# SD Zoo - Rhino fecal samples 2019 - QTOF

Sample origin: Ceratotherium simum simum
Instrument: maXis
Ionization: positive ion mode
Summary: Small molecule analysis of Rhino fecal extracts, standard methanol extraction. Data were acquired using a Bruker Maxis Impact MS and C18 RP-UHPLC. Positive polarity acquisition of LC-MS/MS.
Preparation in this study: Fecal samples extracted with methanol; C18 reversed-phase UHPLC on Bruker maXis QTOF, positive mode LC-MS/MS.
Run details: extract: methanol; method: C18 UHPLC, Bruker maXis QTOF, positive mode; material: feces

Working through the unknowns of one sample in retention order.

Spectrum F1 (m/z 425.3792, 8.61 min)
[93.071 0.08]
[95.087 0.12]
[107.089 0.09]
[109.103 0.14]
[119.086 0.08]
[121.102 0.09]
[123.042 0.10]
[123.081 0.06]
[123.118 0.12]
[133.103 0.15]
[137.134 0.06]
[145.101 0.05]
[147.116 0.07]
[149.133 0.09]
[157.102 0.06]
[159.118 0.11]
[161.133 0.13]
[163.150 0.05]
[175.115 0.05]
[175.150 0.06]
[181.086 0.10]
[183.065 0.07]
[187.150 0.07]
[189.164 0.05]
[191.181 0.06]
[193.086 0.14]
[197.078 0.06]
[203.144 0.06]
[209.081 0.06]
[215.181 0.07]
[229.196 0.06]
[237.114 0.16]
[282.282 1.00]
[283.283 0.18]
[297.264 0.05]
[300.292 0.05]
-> Best ion formula, uncertain: C30H49O+. Much of the strong signal is not assigned to this ion.

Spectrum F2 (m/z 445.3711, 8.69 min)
[83.085 0.14] C6H11+
[95.087 0.13] C7H11+
[107.086 0.11] C8H11+
[109.103 0.26] C8H13+
[119.088 0.10] C9H11+
[121.105 0.18]
[123.044 0.19]
[131.086 0.10] C10H11+
[133.103 0.18] C10H13+
[135.118 0.23] C10H15+
[145.102 0.17] C11H13+
[149.097 0.11] C10H13O+
[149.135 0.18] C11H17+
[157.103 0.08] C12H13+
[159.122 0.11]
[163.150 0.11] C12H19+
[165.093 0.14] C10H13O2+
[173.132 0.15] C13H17+
[179.107 0.10] C11H15O2+
[181.084 0.19]
[183.067 0.11]
[187.148 0.17] C14H19+
[189.165 0.12] C14H21+
[197.081 0.09]
[205.124 0.09] C13H17O2+
[205.200 0.11]
[217.198 0.12] C16H25+
[237.113 0.09]
[255.119 0.14]
[313.164 0.15]
[425.346 0.09]
[442.384 0.79]
[443.233 0.13]
[443.351 0.12]
[443.387 0.31]
[445.371 1.00] C29H49O3+ precursor
-> Best ion formula, uncertain: C29H49O3+. A better scan would help confirm this.

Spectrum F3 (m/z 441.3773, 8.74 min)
[95.087 0.05] C7H11+
[107.087 0.04] C8H11+
[109.102 0.04] C8H13+
[119.087 0.03] C9H11+
[121.103 0.05] C9H13+
[123.042 0.02]
[123.118 0.03] C9H15+
[133.102 0.04] C10H13+
[135.084 0.02]
[135.118 0.08] C10H15+
[137.134 0.03] C10H17+
[147.120 0.04]
[149.098 0.07] C10H13O+
[149.133 0.04] C11H17+
[159.119 0.02] C12H15+
[161.134 0.04] C12H17+
[163.149 0.02] C12H19+
[173.134 0.02] C13H17+
[175.150 0.04] C13H19+
[177.166 0.06] C13H21+
[187.151 0.02] C14H19+
[189.166 0.06] C14H21+
[191.180 0.05] C14H23+
[203.182 0.02] C15H23+
[205.197 0.02] C15H25+
[215.182 0.02] C16H23+
[233.193 0.05] C16H25O+
[235.171 0.06] C15H23O2+
[261.225 0.01] C18H29O+ loss of C12H20O
[269.231 0.02] C20H29+ loss of C10H20O2
[285.223 0.02] C20H29O+ loss of C10H20O
[287.240 0.11] C20H31O+ loss of C10H18O
[288.243 0.03]
[423.364 0.04] C30H47O+ loss of H2O
[424.369 0.02]
[441.377 1.00] C30H49O2+ precursor
-> Best ion formula, uncertain: C30H49O2+. A better scan would help confirm this.
Candidates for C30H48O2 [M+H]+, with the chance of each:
  11-oxo-alpha-amyrin, CC1CCC2(C)CCC3(C)C(=CC(=O)C4C5(C)CCC(O)C(C)(C)C5CCC43C)C2C1C (18%)
  Roburic acid, C=C(C)C1CCC2(C)C(CC=C3C4C(C)C(C)CCC4(C)CCC32C)C1(C)CCC(=O)O (3%)
  other (79%)

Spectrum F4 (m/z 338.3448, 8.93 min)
[83.085 0.03]
[88.076 0.02]
[97.103 0.03]
[100.078 0.02]
[102.093 0.02]
[209.083 0.02]
[256.266 1.00] C16H34NO+ loss of C6H10
[257.269 0.16]
[258.273 0.02]
[338.344 0.24] C22H44NO+ precursor
-> Best ion formula, uncertain: C22H44NO+. A better scan would help confirm this.

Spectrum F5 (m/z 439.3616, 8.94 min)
[95.086 0.06] C7H11+
[109.103 0.07] C8H13+
[121.064 0.03] C8H9O+
[121.102 0.07] C9H13+
[123.043 0.05]
[123.118 0.10] C9H15+
[133.104 0.06] C10H13+
[135.118 0.08] C10H15+
[137.133 0.06] C10H17+
[145.103 0.03] C11H13+
[147.118 0.08] C11H15+
[149.098 0.13] C10H13O+
[149.134 0.04] C11H17+
[161.134 0.04] C12H17+
[163.114 0.03] C11H15O+
[163.149 0.06] C12H19+
[175.149 0.07] C13H19+
[177.129 0.05] C12H17O+
[177.168 0.03]
[181.086 0.03]
[189.165 0.07] C14H21+
[191.180 0.05] C14H23+
[205.158 0.04] C14H21O+
[205.196 0.05] C15H25+
[207.176 0.04] C14H23O+
[215.181 0.06] C16H23+
[233.156 0.06] C15H21O2+
[233.193 0.09] C16H25O+
[235.172 0.04] C15H23O2+
[237.111 0.05]
[251.126 0.05]
[287.240 0.11] C20H31O+ loss of C10H16O
[301.222 0.03] C20H29O2+ loss of C10H18
[421.350 0.06] C30H45O+ loss of H2O
[423.369 0.06]
[439.361 1.00] C30H47O2+ precursor
-> The ion is C30H47O2+. Class: Prenol lipids. A better scan would help confirm this.
Candidates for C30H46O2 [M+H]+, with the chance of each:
  CC1CCC2(C)CCC3(C)C(=CC(=O)C4C5(C)CCC(=O)C(C)(C)C5CCC43C)C2C1C (7%)
  CC1(CO)CCC2(C)CCC3(C)C(=CC(=O)C4C5(C)CC=CC(C)(C)C5CCC43C)C2C1 (6%)
  CC1(C)C=C2C3CC(=O)C4C5(C)CCC(=O)C(C)(C)C5CCC4(C)C3(C)CCC2(C)CC1 (5%)
  other (82%)

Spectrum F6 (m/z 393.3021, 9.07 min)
[95.086 0.09] C7H11+
[119.085 0.09] C9H11+
[121.102 0.17] C9H13+
[123.043 0.13]
[123.082 0.11] C8H11O+
[123.117 0.09] C9H15+
[131.087 0.09] C10H11+
[135.119 0.10] C10H15+
[145.101 0.24] C11H13+
[147.116 0.14] C11H15+
[149.025 0.81] C8H5O3+
[150.027 0.12]
[157.103 0.11] C12H13+
[159.119 0.13] C12H15+
[163.074 0.10]
[165.056 0.08] C9H9O3+
[165.090 0.09]
[179.069 0.11]
[185.134 0.10] C14H17+
[191.069 0.09]
[191.179 0.09] C14H23+
[205.087 0.10] C12H13O3+ loss of C12H28O
[209.081 0.12]
[223.097 0.13] C12H15O4+ loss of C12H26
[251.093 0.09]
[251.130 0.13] C14H19O4+ loss of C10H22
[277.147 0.11]
[291.164 0.09]
[305.178 0.09]
[307.157 0.08]
[333.167 0.10]
[335.163 0.09]
[335.189 0.09]
[391.214 0.13]
[391.249 0.14]
[393.303 1.00] C24H41O4+ precursor
-> Best ion formula, uncertain: C24H41O4+. A better scan would help confirm this.
Candidates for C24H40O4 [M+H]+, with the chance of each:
  ChenoDeoxyCholic acid, CC(CCC(=O)O)C1CCC2C3C(O)CC4CC(O)CCC4(C)C3CCC12C (8%)
  Hyodeoxycholic acid, CC(CCC(=O)O)C1CCC2C3CC(O)C4CC(O)CCC4(C)C3CCC12C (5%)
  COCOC1CCC2(C)C3CCC4(C)C(CCC4C(C)CO)C3=CC(O)C2C1 (3%)
  other (84%)

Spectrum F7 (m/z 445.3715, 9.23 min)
[95.088 0.15] C7H11+
[97.102 0.15] C7H13+
[109.102 0.18] C8H13+
[121.066 0.14] C8H9O+
[121.103 0.15] C9H13+
[123.043 0.49]
[123.081 0.14] C8H11O+
[137.060 0.23]
[139.076 0.43] C8H11O2+
[149.098 0.32] C10H13O+
[151.075 0.15] C9H11O2+
[163.076 0.18] C10H11O2+
[165.092 1.00] C10H13O2+
[167.072 0.42] C9H11O3+
[171.117 0.43] C13H15+
[175.112 0.17] C12H15O+
[177.090 0.34]
[179.110 0.13] C11H15O2+
[181.086 0.39] C10H13O3+
[185.133 0.28] C14H17+
[189.129 0.38] C13H17O+
[191.110 0.14] C12H15O2+
[197.081 0.17]
[202.101 0.43]
[203.108 0.42] C13H15O2+
[203.144 0.22] C14H19O+
[205.125 0.23] C13H17O2+
[217.126 0.25] C14H17O2+
[231.141 0.31] C15H19O2+
[237.113 0.21]
[237.146 0.28]
[255.124 0.31]
[282.281 0.34]
[399.368 0.20] C28H47O+ loss of CH2O2
[443.232 0.15]
[445.375 0.13] C29H49O3+ precursor
-> Best ion formula, uncertain: C29H49O3+. A better scan would help confirm this.

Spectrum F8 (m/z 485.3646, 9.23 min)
[83.088 0.01]
[95.086 0.02] C7H11+
[123.042 0.11]
[137.058 0.03]
[139.077 0.02] C8H11O2+
[163.074 0.02] C8H12NaO2+
[177.089 0.02] C9H14NaO2+
[179.069 0.02]
[179.107 0.02]
[181.085 0.04]
[193.084 0.02] C9H14NaO3+
[195.100 0.04]
[197.081 0.03]
[209.080 0.06]
[209.118 0.02]
[210.082 0.01]
[221.117 0.02]
[223.096 0.04]
[235.131 0.03] C12H20NaO3+
[237.115 0.04]
[249.147 0.01] C13H22NaO3+
[253.108 0.02]
[253.151 0.01]
[255.122 0.03]
[283.117 0.02]
[293.172 0.02] C15H26NaO4+ loss of C14H24
[295.156 0.02]
[297.134 0.02]
[311.149 0.01]
[325.161 0.02]
[351.181 0.01]
[353.190 0.02]
[354.198 0.02]
[483.262 0.02]
[483.347 0.10]
[485.364 1.00] C29H50NaO4+ precursor
-> Best ion formula, uncertain: C29H50NaO4+. This ion alone may not settle the call.

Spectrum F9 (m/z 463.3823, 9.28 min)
[81.072 0.11] C6H9+
[95.087 0.14] C7H11+
[109.067 0.11] C7H9O+
[109.102 0.16] C8H13+
[121.103 0.13] C9H13+
[123.043 0.18]
[123.082 0.17] C8H11O+
[125.061 0.17] C7H9O2+
[127.076 0.23] C7H11O2+
[137.061 0.34]
[138.067 0.10]
[139.077 1.00] C8H11O2+
[147.119 0.12] C11H15+
[149.133 0.18] C11H17+
[151.076 0.18] C9H11O2+
[163.075 0.12] C10H11O2+
[165.090 0.13]
[167.072 0.25] C9H11O3+
[173.096 0.15] C12H13O+
[175.112 0.11] C12H15O+
[177.092 0.16] C11H13O2+
[179.108 0.17] C11H15O2+
[181.088 0.12] C10H13O3+
[189.130 0.11] C13H17O+
[193.086 0.09] C11H13O3+
[198.106 0.10]
[205.086 0.11] C12H13O3+
[209.081 0.11]
[237.109 0.11]
[255.122 0.16]
[319.303 0.13] C22H39O+ loss of C7H12O3
[401.348 0.17] C27H45O2+ loss of C2H6O2
[417.377 0.16] C28H49O2+ loss of CH2O2
[445.369 0.18] C29H49O3+ loss of H2O
[461.262 0.11]
[461.363 0.18]
-> Best ion formula, uncertain: C29H51O4+. A better scan would help confirm this.
Candidates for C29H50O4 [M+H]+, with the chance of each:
  Alpha-Tocospiro A, CC(=O)C1(O)C(C)=C(C)C(=O)C12CCC(C)(CCCC(C)CCCC(C)CCCC(C)C)O2 (13%)
  CC(=O)C12OC(C)(CCCC(C)CCCC(C)CCCC(C)C)CCC1(O)C(=O)C(C)=C2C (3%)
  other (84%)

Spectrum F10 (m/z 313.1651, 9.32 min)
[93.073 0.20]
[97.066 0.23] C6H9O+
[107.087 0.13] C8H11+
[109.102 0.23] C8H13+
[113.059 0.13]
[121.104 0.31] C9H13+ loss of C5H13NaO6
[123.043 0.26]
[123.080 0.19]
[133.102 0.14]
[135.080 0.14]
[135.117 0.18]
[161.089 0.17]
[179.067 0.24]
[181.085 1.00] C8H14NaO3+ loss of C6H12O3
[183.064 0.61] C7H12NaO4+ loss of C7H14O2
[195.097 0.21]
[201.131 0.14]
[221.114 0.14]
[253.144 0.26]
[255.122 0.24]
[311.149 0.49]
-> Best ion formula, uncertain: C14H26NaO6+. A better scan would help confirm this.

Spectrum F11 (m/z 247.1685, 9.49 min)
[81.070 0.04] C6H9+ loss of C6H10N6
[107.062 0.06] C6H7N2+ loss of C6H12N4
[124.088 1.00] C6H10N3+ loss of C6H9N3
[125.089 0.05]
[148.085 0.13]
[165.115 0.14] C8H13N4+ loss of C4H6N2
-> Best ion formula, uncertain: C12H19N6+.

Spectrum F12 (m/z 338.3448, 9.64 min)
[69.071 0.41] C5H9+
[79.055 0.20] C6H7+
[81.071 0.44] C6H9+
[83.086 0.75] C6H11+
[86.061 0.22] C4H8NO+
[93.071 0.26] C7H9+
[95.086 0.66] C7H11+
[97.066 0.45] C6H9O+
[97.102 1.00] C7H13+
[100.077 0.31] C5H10NO+
[102.091 0.15] C5H12NO+
[107.086 0.53] C8H11+
[109.102 0.49] C8H13+
[111.081 0.55] C7H11O+
[111.119 0.41] C8H15+
[114.092 0.58] C6H12NO+
[121.102 0.51] C9H13+
[123.043 0.14]
[123.118 0.19] C9H15+
[125.097 0.46] C8H13O+
[128.109 0.32] C7H14NO+
[135.117 0.73] C10H15+
[139.113 0.26] C9H15O+ loss of C13H29N
[142.124 0.23] C8H16NO+ loss of C14H28
[149.133 0.48] C11H17+ loss of C11H27NO
[153.129 0.15] C10H17O+ loss of C12H27N
[156.140 0.19] C9H18NO+ loss of C13H26
[163.149 0.39] C12H19+ loss of C10H25NO
[167.144 0.14] C11H19O+ loss of C11H25N
[170.156 0.16] C10H20NO+ loss of C12H24
[177.164 0.15] C13H21+ loss of C9H23NO
[209.082 0.17]
[296.333 0.18] C20H42N+ loss of C2H2O
[303.308 0.23] C22H39+ loss of H2O + NH3
[321.316 0.26] C22H41O+ loss of NH3
[338.345 0.56] C22H44NO+ precursor
-> C22H44NO+; most likely C22H43NO as [M+H]+. No structure assigned. Class: Fatty Acyls.

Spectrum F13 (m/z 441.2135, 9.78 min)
[121.065 0.21]
[123.043 1.00]
[123.081 0.14] C8H11O+
[123.118 0.19] C9H15+
[137.058 0.29]
[164.082 0.13]
[165.054 0.13] C7H10NaO3+
[179.069 0.31]
[179.105 0.32] C9H16NaO2+
[181.085 0.57]
[183.066 0.23]
[193.085 0.41] C9H14NaO3+
[195.099 0.28]
[197.080 0.27]
[209.079 0.32]
[221.114 0.16] C11H18NaO3+
[223.097 0.23]
[225.077 0.14]
[235.131 0.21] C12H20NaO3+
[237.111 0.71]
[237.148 0.20]
[239.091 0.15]
[249.113 0.13] C12H18NaO4+ loss of C8H16O5
[251.125 0.25] C12H20NaO4+ loss of C8H14O5
[253.140 0.13] C12H22NaO4+ loss of C8H12O5
[255.122 0.39]
[267.124 0.27]
[279.117 0.13]
[295.154 0.17] C14H24NaO5+ loss of C6H10O4
[311.148 0.25]
[311.188 0.15]
[313.165 0.15]
[351.177 0.12] C17H28NaO6+ loss of C3H6O3
[439.201 0.14]
[439.237 0.24]
[441.216 0.23] C20H34NaO9+ precursor
-> C20H34NaO9+; most likely C20H34O9 as [M+Na]+. No structure assigned. A better scan would help confirm this.

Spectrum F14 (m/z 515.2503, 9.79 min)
[121.062 0.13] C6H10NaO+
[123.042 1.00]
[137.059 0.47]
[138.065 0.14]
[165.054 0.24]
[179.065 0.16]
[181.086 0.67]
[183.064 0.37] C7H12NaO4+
[193.084 0.31] C9H14NaO3+
[195.102 0.49]
[197.081 0.32]
[209.078 0.40]
[211.095 0.14] C9H16NaO4+
[223.096 0.29]
[237.112 0.28]
[239.093 0.17]
[239.125 0.12] C11H20NaO4+
[251.127 0.17]
[255.122 0.40]
[267.122 0.14]
[269.139 0.15]
[271.119 0.24]
[279.124 0.13]
[293.137 0.16] C14H22NaO5+
[295.159 0.23] C16H23O5+
[297.130 0.18] C13H22NaO6+
[311.150 0.20]
[325.169 0.19] C17H25O6+ loss of C6H15NaO5
[329.153 0.14]
[383.206 0.12] C18H32NaO7+ loss of C5H8O4
[385.190 0.16]
[459.313 0.13]
[513.229 0.12]
[513.273 0.27]
[513.386 0.12]
[515.246 0.14] C23H40NaO11+ precursor
-> Best ion formula, uncertain: C23H40NaO11+. A better scan would help confirm this.

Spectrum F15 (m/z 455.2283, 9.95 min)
[121.064 0.16] C6H10NaO+
[123.042 1.00]
[123.082 0.12] C8H11O+
[137.059 0.40]
[164.081 0.13]
[165.055 0.20]
[179.071 0.20]
[179.106 0.21]
[181.085 0.40]
[183.065 0.19]
[187.038 0.74]
[193.085 0.30]
[195.064 0.18] C8H12NaO4+
[195.101 0.24]
[197.080 0.38]
[205.084 0.14] C10H14NaO3+
[209.081 0.49]
[210.086 0.12]
[223.095 0.21] C10H16NaO4+
[235.134 0.11]
[237.111 0.22]
[239.089 0.14]
[255.122 0.21]
[265.106 0.13] C12H18NaO5+ loss of C9H18O4
[267.122 0.40]
[269.142 0.19] C14H21O5+ loss of C7H15NaO4
[283.121 0.12] C14H19O6+ loss of C7H17NaO3
[295.154 0.12]
[309.170 0.13] C15H26NaO5+ loss of C6H10O4
[323.152 0.11] C15H24NaO6+ loss of C6H12O3
[325.165 0.21]
[369.186 0.11]
[453.212 0.14]
[453.251 0.16]
[453.336 0.11]
[455.229 0.22] C21H36NaO9+ precursor
-> C21H36NaO9+; most likely C21H36O9 as [M+Na]+. No structure assigned. A better scan would help confirm this.

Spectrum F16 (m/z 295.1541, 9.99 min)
[121.067 0.08] C8H9O+ loss of C6H15NaO4
[123.042 0.26]
[123.082 0.22] C8H11O+ loss of C6H13NaO4
[137.099 0.07] C9H13O+ loss of C5H11NaO4
[153.048 0.06]
[159.119 0.07] C12H15+ loss of C2H9NaO5
[163.073 0.10] C8H12NaO2+ loss of C6H12O3
[179.068 0.60]
[180.075 0.07]
[181.086 0.21]
[183.063 0.09] C7H12NaO4+ loss of C7H12O
[195.103 0.16]
[205.084 0.07] C10H14NaO3+ loss of C4H10O2
[221.114 0.12] C11H18NaO3+ loss of C3H6O2
[223.098 0.09]
[235.092 0.17]
[235.134 0.15]
[237.111 1.00]
[238.115 0.14]
[251.128 0.05]
[293.136 0.16]
[293.173 0.19]
[295.152 0.27] C14H24NaO5+ precursor
-> Best ion formula, uncertain: C14H24NaO5+. A better scan would help confirm this.
Candidates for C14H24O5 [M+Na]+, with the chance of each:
  1,2-bis[(4S)-2,2-dimethyl-1,3-dioxolan-4-yl]but-3-en-2-ol, C=CC(O)(CC1COC(C)(C)O1)C1COC(C)(C)O1 (10%)
  other (90%)
